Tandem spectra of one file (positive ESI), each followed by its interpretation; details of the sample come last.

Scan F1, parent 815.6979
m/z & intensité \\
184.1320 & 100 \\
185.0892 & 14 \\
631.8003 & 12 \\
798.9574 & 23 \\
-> Ion formula probably C47H96N2O6P+. Observed at 64.4 min.

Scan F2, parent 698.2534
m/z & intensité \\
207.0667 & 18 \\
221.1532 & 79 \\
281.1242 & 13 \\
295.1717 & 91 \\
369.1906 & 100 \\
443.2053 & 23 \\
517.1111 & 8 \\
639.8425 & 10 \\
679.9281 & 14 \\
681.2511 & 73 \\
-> Likely siloxane background ion. This scan alone may not settle the call. Estimated probability 0.93. Observed at 64.3 min.

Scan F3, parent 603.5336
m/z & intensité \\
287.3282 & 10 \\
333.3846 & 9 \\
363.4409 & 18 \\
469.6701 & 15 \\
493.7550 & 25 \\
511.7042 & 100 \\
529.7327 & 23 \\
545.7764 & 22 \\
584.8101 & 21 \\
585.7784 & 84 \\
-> Ion formula probably C39H71O4+. Much of the strong signal is not assigned to this ion. Observed at 63.5 min.

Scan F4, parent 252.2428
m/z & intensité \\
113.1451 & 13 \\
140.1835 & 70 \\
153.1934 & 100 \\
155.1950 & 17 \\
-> The ion is C15H30N3+. This scan alone may not settle the call. Much of the strong signal is not assigned to this ion. Observed at 63.6 min.

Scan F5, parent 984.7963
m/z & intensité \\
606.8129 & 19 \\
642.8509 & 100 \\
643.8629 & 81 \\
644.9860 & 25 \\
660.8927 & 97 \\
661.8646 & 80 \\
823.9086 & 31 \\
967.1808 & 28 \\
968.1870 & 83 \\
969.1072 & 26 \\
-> Ion formula probably C64H106NO6+. This scan alone may not settle the call. Much of the strong signal is not assigned to this ion. Observed at 64.5 min.

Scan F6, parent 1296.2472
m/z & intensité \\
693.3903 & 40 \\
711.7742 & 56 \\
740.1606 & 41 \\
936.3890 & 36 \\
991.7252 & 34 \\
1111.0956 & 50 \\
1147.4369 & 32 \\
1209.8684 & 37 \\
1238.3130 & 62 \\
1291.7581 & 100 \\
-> Ion formula probably C84H163N2O6+. Another ion of the same compound would help confirm this. Much of the strong signal is not assigned to this ion. Observed at 64.3 min.

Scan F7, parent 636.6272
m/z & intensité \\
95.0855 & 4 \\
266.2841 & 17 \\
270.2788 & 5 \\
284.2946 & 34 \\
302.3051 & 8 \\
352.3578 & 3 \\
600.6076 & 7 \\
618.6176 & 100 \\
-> A weak lead: Cer 41:1;O2, C41H81NO3, [M+H]+. Estimated probability 0.55. Observed at 64.0 min.
Peaks:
m/z 266.2841 C18H36N+
m/z 270.2788 C17H36NO+
m/z 284.2946 C18H38NO+
m/z 302.3051 C18H40NO2+
m/z 600.6076 C41H78NO+ (2 H2O lost)
m/z 618.6176 C41H80NO2+ (H2O lost)

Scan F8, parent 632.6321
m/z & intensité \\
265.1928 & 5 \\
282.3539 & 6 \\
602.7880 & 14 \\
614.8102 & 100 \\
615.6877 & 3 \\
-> Likely inorganic or metal-containing ion. Estimated probability 0.65. Observed at 64.0 min.

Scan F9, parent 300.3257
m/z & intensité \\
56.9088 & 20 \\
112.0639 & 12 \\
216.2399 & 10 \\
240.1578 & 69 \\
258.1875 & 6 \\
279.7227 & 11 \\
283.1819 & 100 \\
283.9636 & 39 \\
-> Ion formula probably C19H42NO+. This scan alone may not settle the call. Much of the strong signal is not assigned to this ion. Observed at 63.6 min.

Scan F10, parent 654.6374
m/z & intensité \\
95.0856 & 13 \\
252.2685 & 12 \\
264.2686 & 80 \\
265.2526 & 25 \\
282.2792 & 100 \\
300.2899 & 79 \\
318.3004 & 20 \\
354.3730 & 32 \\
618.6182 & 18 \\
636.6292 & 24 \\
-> Probably Cer 41:0;O3, C41H83NO4, as [M+H]+. Estimated probability 0.77. Observed at 64.1 min.
Peaks:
m/z 95.0856 C7H11+
m/z 252.2685 C17H34N+
m/z 264.2686 C18H34N+
m/z 265.2526 C18H33O+
m/z 282.2792 C18H36NO+
m/z 300.2899 C18H38NO2+
m/z 318.3004 C18H40NO3+
m/z 354.3730 C23H48NO+
m/z 618.6182 C41H80NO2+ (2 H2O lost)
m/z 636.6292 C41H82NO3+ (H2O lost)

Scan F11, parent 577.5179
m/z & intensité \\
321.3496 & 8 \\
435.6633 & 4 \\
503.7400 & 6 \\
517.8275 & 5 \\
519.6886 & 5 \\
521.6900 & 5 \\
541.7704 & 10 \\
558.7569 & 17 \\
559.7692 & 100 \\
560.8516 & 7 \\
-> Likely inorganic or metal-containing ion. Estimated probability 0.65. Observed at 63.7 min.

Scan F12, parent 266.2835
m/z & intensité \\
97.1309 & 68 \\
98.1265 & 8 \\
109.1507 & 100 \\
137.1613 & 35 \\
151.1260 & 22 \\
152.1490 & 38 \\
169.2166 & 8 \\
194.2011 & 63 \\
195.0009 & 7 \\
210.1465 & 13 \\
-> Ion formula probably C18H36N+. This scan alone may not settle the call. Much of the strong signal is not assigned to this ion. Observed at 64.0 min.

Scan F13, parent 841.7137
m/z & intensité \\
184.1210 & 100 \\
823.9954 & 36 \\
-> A weak lead: SM 44:2;O2, C49H97N2O6P, [M+H]+. This scan alone may not settle the call. Estimated probability 0.55. Observed at 64.2 min.

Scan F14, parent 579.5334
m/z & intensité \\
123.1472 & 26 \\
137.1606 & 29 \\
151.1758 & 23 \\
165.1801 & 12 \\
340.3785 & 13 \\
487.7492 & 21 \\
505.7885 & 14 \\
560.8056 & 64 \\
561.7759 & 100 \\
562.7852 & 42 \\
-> Likely inorganic or metal-containing ion. Estimated probability 0.65. Observed at 63.8 min.

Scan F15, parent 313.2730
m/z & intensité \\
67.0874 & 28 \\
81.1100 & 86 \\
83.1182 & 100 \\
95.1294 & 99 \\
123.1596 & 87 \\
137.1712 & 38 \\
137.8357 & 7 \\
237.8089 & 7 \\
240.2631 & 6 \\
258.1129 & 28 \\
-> The ion is C19H37O3+. This scan alone may not settle the call. Much of the strong signal is not assigned to this ion. Observed at 63.6 min.

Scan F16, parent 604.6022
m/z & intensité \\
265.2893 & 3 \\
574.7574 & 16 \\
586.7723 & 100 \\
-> The ion is C40H78NO2+. This scan alone may not settle the call. Much of the strong signal is not assigned to this ion. Observed at 64.5 min.

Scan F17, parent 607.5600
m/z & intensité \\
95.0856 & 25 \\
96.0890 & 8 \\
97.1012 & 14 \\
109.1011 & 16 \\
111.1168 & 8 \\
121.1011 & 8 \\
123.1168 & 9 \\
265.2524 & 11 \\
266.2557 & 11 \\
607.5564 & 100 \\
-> Ion formula probably C39H73O4+. The selected precursor is its M+2 isotope peak. Estimated probability 0.57. Observed at 64.1 min.

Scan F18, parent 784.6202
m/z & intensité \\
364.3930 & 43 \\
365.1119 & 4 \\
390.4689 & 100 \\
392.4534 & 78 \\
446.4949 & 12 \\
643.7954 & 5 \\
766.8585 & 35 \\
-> Ion formula probably C45H87NO7P+. Much of the strong signal is not assigned to this ion. Observed at 63.8 min.

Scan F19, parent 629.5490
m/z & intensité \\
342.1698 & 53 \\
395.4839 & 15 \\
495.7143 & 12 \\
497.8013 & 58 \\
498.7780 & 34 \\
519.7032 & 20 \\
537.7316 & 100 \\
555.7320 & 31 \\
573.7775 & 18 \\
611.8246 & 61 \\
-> Likely inorganic or metal-containing ion. Estimated probability 0.65. Observed at 63.8 min.

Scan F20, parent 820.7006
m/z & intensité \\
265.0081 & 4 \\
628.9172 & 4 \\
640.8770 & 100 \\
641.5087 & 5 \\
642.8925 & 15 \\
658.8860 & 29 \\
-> The ion is C50H94NO7+. This scan alone may not settle the call. Much of the strong signal is not assigned to this ion. Observed at 63.9 min.

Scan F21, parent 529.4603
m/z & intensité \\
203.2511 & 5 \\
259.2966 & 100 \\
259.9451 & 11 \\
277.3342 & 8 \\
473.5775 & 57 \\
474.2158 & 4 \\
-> The ion is C35H61O3+. This scan alone may not settle the call. Much of the strong signal is not assigned to this ion. Observed at 63.7 min.

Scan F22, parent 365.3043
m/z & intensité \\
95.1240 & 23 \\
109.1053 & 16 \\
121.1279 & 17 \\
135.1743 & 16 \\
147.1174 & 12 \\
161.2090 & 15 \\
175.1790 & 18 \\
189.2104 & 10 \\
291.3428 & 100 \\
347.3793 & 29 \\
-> The ion is C23H41O3+. This scan alone may not settle the call. Much of the strong signal is not assigned to this ion. Observed at 64.3 min.

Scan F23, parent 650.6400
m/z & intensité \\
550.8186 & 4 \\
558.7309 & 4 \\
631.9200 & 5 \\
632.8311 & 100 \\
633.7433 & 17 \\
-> Likely inorganic or metal-containing ion. Estimated probability 0.65. Observed at 64.2 min.

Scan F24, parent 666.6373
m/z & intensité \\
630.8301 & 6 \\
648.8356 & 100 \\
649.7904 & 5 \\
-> Ion formula probably C42H84NO4+. Much of the strong signal is not assigned to this ion. Observed at 63.6 min.

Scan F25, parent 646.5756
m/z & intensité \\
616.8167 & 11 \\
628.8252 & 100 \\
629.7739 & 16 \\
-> Likely inorganic or metal-containing ion. Estimated probability 0.80. Observed at 63.7 min.

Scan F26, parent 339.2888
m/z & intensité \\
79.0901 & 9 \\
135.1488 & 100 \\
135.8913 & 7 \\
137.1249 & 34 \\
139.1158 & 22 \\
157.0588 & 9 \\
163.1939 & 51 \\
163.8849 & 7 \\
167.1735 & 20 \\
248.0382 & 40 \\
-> The ion is C21H39O3+. This scan alone may not settle the call. Much of the strong signal is not assigned to this ion. Observed at 63.8 min.

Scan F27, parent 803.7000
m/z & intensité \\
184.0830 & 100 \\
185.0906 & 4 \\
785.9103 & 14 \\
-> Ion formula probably C46H96N2O6P+. This scan alone may not settle the call. Observed at 63.5 min.

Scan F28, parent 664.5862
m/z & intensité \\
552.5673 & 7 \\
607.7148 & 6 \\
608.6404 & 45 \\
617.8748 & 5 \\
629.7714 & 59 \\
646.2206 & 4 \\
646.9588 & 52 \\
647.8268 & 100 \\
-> Likely inorganic or metal-containing ion. Estimated probability 0.65. Observed at 63.5 min.

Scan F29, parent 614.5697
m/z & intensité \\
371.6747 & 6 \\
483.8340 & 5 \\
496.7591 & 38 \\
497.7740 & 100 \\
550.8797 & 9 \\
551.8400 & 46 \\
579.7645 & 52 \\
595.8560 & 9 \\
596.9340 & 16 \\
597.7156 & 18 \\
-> Likely inorganic or metal-containing ion. Estimated probability 0.65. Observed at 63.8 min.

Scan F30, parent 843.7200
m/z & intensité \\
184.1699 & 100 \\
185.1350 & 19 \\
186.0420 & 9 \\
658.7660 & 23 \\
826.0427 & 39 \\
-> A weak lead: SM 44:2;O2, C49H97N2O6P, [M+H]+. The selected precursor is its M+2 isotope peak. Estimated probability 0.59. Observed at 64.2 min.

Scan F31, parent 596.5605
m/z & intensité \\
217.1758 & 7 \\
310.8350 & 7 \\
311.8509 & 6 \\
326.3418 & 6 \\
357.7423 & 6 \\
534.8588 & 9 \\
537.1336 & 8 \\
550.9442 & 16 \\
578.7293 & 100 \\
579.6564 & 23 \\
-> Ion formula probably C37H74NO4+. Observed at 64.0 min.

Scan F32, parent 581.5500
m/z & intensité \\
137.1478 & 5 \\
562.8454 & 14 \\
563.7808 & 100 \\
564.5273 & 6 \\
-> Likely inorganic or metal-containing ion. Estimated probability 0.65. Observed at 63.9 min.

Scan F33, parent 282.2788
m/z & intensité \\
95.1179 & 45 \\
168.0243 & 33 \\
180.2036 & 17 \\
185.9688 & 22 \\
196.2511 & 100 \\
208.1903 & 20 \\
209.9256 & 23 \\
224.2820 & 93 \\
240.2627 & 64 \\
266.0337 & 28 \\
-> Ion formula probably C18H36NO+. Much of the strong signal is not assigned to this ion. Observed at 64.0 min.

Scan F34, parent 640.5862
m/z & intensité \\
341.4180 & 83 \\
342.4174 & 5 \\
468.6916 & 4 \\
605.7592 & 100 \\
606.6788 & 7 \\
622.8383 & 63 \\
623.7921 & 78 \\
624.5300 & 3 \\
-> Ion formula probably C39H78NO5+. Much of the strong signal is not assigned to this ion. Observed at 64.1 min.

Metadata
Source: Homo sapiens
Mass spectrometer: LTQ Orbitrap Velos
Sample: treatment: icMERS-CoV infection; time: 48 h; method: lipidomics LC-MS/MS positive mode, HSS T3 column, LTQ Orbitrap Velos; material: primary human airway epithelial cells
Title: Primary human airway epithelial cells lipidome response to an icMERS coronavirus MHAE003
